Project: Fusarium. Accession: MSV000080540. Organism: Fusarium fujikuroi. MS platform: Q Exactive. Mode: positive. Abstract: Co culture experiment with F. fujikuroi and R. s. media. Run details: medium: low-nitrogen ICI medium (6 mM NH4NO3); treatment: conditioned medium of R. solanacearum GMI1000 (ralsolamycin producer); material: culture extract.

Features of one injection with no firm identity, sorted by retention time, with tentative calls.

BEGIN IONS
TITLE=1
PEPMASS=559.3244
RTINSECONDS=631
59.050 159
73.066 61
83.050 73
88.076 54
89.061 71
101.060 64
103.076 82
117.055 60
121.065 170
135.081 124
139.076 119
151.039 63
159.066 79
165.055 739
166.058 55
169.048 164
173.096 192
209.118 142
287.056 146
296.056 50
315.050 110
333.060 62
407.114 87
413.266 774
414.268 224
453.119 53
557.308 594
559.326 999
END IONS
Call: Best ion formula, uncertain: C30H48NaO8+. Confidence 0.60.
Peak formulas, by exact mass: m/z 559.326 C30H48NaO8+ (precursor); m/z 413.266 C24H38NaO4+; m/z 333.060 C14H14NaO8+; m/z 209.118 C12H17O3+; m/z 173.096 C12H13O+; m/z 169.048 C6H10NaO4+; m/z 165.055 C9H9O3+; m/z 159.066 C7H11O4+; m/z 151.039 C8H7O3+; m/z 139.076 C8H11O2+; m/z 135.081 C9H11O+; m/z 121.065 C8H9O+; m/z 117.055 C5H9O3+; m/z 103.076 C5H11O2+; m/z 101.060 C5H9O2+; m/z 83.050 C5H7O+; m/z 73.066 C4H9O+; m/z 59.050 C3H7O+

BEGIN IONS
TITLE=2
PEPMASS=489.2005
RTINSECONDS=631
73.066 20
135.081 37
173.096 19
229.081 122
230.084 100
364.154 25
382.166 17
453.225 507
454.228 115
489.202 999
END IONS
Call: Likely formula C25H35ClO6 ([M+Na]+, ion C25H35ClNaO6+). Class: Benzene and substituted derivatives. Confidence 0.86.
Peak formulas, by exact mass: m/z 489.202 C25H35ClNaO6+ (precursor); m/z 453.225 C25H34NaO6+ (HCl lost); m/z 135.081 C9H11O+; m/z 73.066 C4H9O+
Possible structures for C25H35ClO6 [M+Na]+ (probability): 0.12 CC(C)(c1ccc(OCC(O)CO)cc1)c1ccc(OCC(O)COCCCCCl)cc1 (in silico); 0.11 CC(C)(c1ccc(OCC(O)CCl)cc1)c1ccc(OCC(O)COCCCCO)cc1; 0.77 other

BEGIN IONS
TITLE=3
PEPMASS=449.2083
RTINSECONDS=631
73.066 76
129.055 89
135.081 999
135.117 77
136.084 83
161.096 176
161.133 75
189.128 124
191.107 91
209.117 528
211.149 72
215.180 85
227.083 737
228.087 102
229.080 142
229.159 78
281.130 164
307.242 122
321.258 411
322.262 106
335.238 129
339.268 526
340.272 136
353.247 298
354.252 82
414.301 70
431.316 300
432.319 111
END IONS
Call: Likely formula C25H33ClO5 ([M+H]+, ion C25H34ClO5+). Class: Benzene and substituted derivatives. Confidence 0.77.
Peak formulas, by exact mass: m/z 353.247 C24H33O2+ (CHClO3 lost); m/z 335.238 C24H31O+; m/z 307.242 C23H31+; m/z 281.130 C16H22ClO2+; m/z 229.159 C16H21O+; m/z 227.083 C12H16ClO2+; m/z 215.180 C16H23+; m/z 211.149 C16H19+; m/z 209.117 C12H17O3+; m/z 191.107 C12H15O2+; m/z 189.128 C13H17O+; m/z 161.133 C12H17+; m/z 161.096 C11H13O+; m/z 135.117 C10H15+; m/z 135.081 C9H11O+; m/z 129.055 C6H9O3+; m/z 73.066 C4H9O+

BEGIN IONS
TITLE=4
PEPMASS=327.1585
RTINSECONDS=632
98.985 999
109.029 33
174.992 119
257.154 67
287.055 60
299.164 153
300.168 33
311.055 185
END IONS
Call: Composition C20H23O4+; not identified further. This scan alone may not settle the call. Much of the strong signal is not assigned to this ion.

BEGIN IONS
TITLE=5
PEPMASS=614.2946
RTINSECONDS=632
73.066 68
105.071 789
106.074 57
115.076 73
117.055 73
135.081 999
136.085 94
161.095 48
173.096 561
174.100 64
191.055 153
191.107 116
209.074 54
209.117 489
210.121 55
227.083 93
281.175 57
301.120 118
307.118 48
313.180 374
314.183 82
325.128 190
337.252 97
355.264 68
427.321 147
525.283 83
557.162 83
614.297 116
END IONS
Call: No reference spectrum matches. Formula: undetermined. Small ions: 135.081 C9H11O+, 117.055 C5H9O3+, 115.076 C6H11O2+, 105.071 C8H9+, 73.066 C4H9O+.

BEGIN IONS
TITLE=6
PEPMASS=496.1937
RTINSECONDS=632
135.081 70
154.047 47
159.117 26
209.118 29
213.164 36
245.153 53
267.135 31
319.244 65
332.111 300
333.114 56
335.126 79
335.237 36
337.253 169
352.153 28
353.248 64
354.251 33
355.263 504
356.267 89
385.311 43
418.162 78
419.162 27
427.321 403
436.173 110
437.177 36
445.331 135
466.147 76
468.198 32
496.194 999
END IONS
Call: Likely formula C25H31NO8 ([M+Na]+, ion C25H31NNaO8+).

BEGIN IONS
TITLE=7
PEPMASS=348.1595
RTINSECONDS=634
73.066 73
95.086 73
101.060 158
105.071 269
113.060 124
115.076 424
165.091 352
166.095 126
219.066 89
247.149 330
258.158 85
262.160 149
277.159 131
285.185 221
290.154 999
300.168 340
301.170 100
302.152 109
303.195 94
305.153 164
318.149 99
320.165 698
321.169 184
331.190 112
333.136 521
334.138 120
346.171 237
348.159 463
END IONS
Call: Best ion formula, uncertain: C22H22NO3+. This ion alone may not settle the call. Confidence 0.82.
Peak formulas, by exact mass: m/z 348.159 C22H22NO3+ (precursor); m/z 333.136 C21H19NO3+•; m/z 320.165 C21H22NO2+ (CO lost); m/z 318.149 C21H20NO2+ (CH2O lost); m/z 305.153 C21H21O2+ (HNCO lost); m/z 290.154 C20H20NO+ (C2H2O2 lost); m/z 277.159 C20H21O+ (C2HNO2 lost); m/z 262.160 C19H20N+ (C3H2O3 lost); m/z 247.149 C19H19+; m/z 165.091 C10H13O2+; m/z 115.076 C6H11O2+; m/z 113.060 C6H9O2+; m/z 105.071 C8H9+; m/z 101.060 C5H9O2+; m/z 95.086 C7H11+; m/z 73.066 C4H9O+

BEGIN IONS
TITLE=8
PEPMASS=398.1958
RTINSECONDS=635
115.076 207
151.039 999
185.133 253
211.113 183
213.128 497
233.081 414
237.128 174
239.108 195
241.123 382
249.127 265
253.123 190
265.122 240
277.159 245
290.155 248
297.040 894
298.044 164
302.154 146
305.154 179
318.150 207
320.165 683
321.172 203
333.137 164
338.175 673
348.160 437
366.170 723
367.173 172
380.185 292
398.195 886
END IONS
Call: Likely formula C23H27NO5 ([M+H]+, ion C23H28NO5+). Confidence 0.79.
Peak formulas, by exact mass: m/z 398.195 C23H28NO5+ (precursor); m/z 380.185 C23H26NO4+ (H2O lost); m/z 366.170 C22H24NO4+ (CH4O lost); m/z 348.160 C22H22NO3+ (CH6O2 lost); m/z 338.175 C21H24NO3+ (C2H4O2 lost); m/z 333.137 C21H19NO3+•; m/z 321.172 C21H23NO2+•; m/z 320.165 C21H22NO2+ (C2H6O3 lost); m/z 318.150 C21H20NO2+ (C2H8O3 lost); m/z 305.154 C21H21O2+ (C2H7NO3 lost); m/z 302.154 C21H20NO+ (C2H8O4 lost); m/z 290.155 C20H20NO+; m/z 277.159 C20H21O+; m/z 265.122 C18H17O2+; m/z 253.123 C17H17O2+; m/z 249.127 C18H17O+; m/z 241.123 C16H17O2+; m/z 239.108 C16H15O2+; m/z 237.128 C17H17O+; m/z 233.081 C13H13O4+; m/z 213.128 C15H17O+; m/z 211.113 C15H15O+; m/z 185.133 C14H17+; m/z 151.039 C8H7O3+; m/z 115.076 C6H11O2+
